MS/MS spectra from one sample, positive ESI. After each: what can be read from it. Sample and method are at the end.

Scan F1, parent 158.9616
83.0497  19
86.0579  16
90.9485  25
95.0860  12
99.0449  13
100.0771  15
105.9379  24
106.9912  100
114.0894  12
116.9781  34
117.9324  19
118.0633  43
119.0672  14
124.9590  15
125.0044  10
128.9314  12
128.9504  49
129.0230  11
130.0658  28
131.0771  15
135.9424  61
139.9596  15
Precursor loses CH2O to 128.9504. RT = 0.8 min

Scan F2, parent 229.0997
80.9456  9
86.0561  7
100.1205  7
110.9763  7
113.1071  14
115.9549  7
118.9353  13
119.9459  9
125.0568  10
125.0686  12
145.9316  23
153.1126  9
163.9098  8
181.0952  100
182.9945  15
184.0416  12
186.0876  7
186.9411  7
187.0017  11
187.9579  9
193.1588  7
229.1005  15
Precursor loses C2H7N to 184.0416, CH4S to 181.0952. Best ion formula, uncertain: C10H17N2O2S+. This spectrum alone may not be enough to confirm it. Much of the strong signal is not assigned to this ion. RT = 1.0 min

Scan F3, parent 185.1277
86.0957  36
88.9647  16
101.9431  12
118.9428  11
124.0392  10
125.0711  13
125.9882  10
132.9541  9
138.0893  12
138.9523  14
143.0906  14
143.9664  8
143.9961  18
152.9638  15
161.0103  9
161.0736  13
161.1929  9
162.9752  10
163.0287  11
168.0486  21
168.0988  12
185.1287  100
Best ion formula, uncertain: C9H17N2O2+. RT = 1.4 min

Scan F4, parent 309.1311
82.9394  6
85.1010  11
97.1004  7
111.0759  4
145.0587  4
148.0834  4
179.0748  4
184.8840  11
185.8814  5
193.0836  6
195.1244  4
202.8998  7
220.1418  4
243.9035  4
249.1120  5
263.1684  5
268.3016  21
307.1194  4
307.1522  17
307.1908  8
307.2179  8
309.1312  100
By mass alone: 97.1004 C7H13+, 85.1010 C6H13+. RT = 9.2 min

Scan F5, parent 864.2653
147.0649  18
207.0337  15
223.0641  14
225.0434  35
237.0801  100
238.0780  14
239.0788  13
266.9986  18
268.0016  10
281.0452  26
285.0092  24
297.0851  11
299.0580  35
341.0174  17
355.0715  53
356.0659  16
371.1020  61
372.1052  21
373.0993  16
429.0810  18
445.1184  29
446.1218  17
Reads as siloxane background ion. A better scan would help confirm this. (p = 0.93). RT = 9.6 min

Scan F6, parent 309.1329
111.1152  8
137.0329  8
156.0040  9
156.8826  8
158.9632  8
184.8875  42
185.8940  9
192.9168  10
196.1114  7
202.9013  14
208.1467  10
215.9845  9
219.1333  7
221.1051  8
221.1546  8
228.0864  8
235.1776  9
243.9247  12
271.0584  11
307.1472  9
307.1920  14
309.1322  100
No confident match or formula. RT = 9.8 min

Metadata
Mass spectrometer: maXis
Sample: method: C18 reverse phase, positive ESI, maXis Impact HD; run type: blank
Study: HMP cultures full set
Keywords: bacteria, cultures, gut
